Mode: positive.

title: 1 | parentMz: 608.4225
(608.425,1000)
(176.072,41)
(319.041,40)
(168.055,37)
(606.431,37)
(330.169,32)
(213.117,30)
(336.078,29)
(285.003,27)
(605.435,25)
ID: Ion formula probably C36H60NNaO3P+. Another ion of the same compound would help confirm this. Observed at 488 s.

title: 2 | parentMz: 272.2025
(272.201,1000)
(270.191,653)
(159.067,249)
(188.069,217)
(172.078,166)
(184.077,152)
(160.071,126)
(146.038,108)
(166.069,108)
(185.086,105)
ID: Ion formula probably C18H26NO+. A better scan would help confirm this. Much of the strong signal is not assigned to this ion. Observed at 488 s.

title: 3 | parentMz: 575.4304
(575.428,1000) [precursor]
(463.307,320) [C25H44NaO6+]
(464.301,116)
(130.160,75)
(137.098,44)
(333.164,33) [C17H26NaO5+]
(171.118,32) [C13H15+]
(450.460,27)
(562.145,25)
(485.969,25)
ID: Ion C33H60NaO6+, likely [M+Na]+ of C33H60O6; structure open. A better scan would help confirm this. (p = 0.72). Observed at 490 s.
Chance of each structure for C33H60O6 [M+Na]+: tris(2-ethylhexyl) cyclohexane-1,2,4-tricarboxylate, CCCCC(CC)COC(=O)C1CCC(C(=O)OCC(CC)CCCC)C(C(=O)OCC(CC)CCCC)C1: 0.22; tris(2-ethylhexyl) cyclohexane-1,3,5-tricarboxylate, CCCCC(CC)COC(=O)C1CC(C(=O)OCC(CC)CCCC)CC(C(=O)OCC(CC)CCCC)C1: 0.07; tris(2-ethylhexyl) cyclohexane-1,2,3-tricarboxylate, CCCCC(CC)COC(=O)C1CCCC(C(=O)OCC(CC)CCCC)C1C(=O)OCC(CC)CCCC: 0.03; other: 0.68

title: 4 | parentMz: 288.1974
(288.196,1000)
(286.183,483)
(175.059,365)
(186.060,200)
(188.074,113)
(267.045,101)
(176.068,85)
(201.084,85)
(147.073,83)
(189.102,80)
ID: Reads as calcium adduct ion (CaC17H30N+). (p = 0.56). Observed at 490 s.

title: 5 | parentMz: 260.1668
(260.166,1000) [precursor]
(175.064,400)
(188.073,210) [C11H10NO2+ (C5H12 lost)]
(146.061,99) [C9H8NO+]
(159.064,96)
(130.059,76)
(176.070,64)
(202.088,59) [C12H12NO2+ (C4H10 lost)]
(147.068,56)
(162.052,53)
ID: Ion C16H22NO2+, likely [M+H]+ of C16H21NO2; structure open. (p = 0.75). Observed at 496 s.
Chance of each structure for C16H21NO2 [M+H]+: 2-heptyl-3-hydroxy-4(1H)-Quinolone, CCCCCCCc1nc2ccccc2c(O)c1O: 0.37; other: 0.63

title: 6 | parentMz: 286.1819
(186.053,1000) [C11H8NO2+]
(286.178,864) [precursor]
(175.062,480)
(189.077,201)
(176.070,166) [C10H10NO2+]
(188.071,166) [C11H10NO2+ (C7H14 lost)]
(162.051,156)
(159.062,149)
(200.075,146)
(284.321,136)
ID: Ion C18H24NO2+, likely [M+H]+ of C18H23NO2; structure open. A better scan would help confirm this. (p = 0.83). Observed at 498 s.
Chance of each structure for C18H23NO2 [M+H]+: 1-hydroxy-2-(non-1-en-1-yl)quinolin-4-one, CCCCCCCC=Cc1cc(=O)c2ccccc2n1O: 0.30; CCCCCCCC=Cc1[nH]c2ccccc2c(=O)c1O (in silico): 0.06; other: 0.64

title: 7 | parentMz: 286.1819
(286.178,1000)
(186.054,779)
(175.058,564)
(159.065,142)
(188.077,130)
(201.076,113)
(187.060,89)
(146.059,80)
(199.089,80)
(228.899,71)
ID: Ion formula probably C18H24NO2+. A better scan would help confirm this. Observed at 500 s.

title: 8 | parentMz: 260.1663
(260.163,1000) [precursor]
(175.061,468)
(147.063,140)
(176.069,140) [C10H10NO2+ (C6H12 lost)]
(186.058,139)
(159.068,121)
(146.060,83) [C9H8NO+]
(188.076,57)
(130.062,49)
(258.151,44)
ID: Tentatively 2-heptyl-3-hydroxy-4(1H)-Quinolone, CCCCCCCc1nc2ccccc2c(O)c1O (C16H21NO2, [M+H]+). (p = 0.53). Observed at 502 s.
Chance of each structure for C16H21NO2 [M+H]+: 2-heptyl-3-hydroxy-4(1H)-Quinolone, CCCCCCCc1nc2ccccc2c(O)c1O: 0.53; other: 0.47

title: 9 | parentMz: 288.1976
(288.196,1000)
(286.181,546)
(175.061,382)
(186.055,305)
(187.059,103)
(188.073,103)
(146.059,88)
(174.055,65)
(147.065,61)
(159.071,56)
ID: Reads as calcium adduct ion (CaC17H30N+). (p = 0.56). Observed at 506 s.

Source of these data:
Sample origin: Pseudomonas aeruginosa
Mass spectrometer: microTOF LC
Study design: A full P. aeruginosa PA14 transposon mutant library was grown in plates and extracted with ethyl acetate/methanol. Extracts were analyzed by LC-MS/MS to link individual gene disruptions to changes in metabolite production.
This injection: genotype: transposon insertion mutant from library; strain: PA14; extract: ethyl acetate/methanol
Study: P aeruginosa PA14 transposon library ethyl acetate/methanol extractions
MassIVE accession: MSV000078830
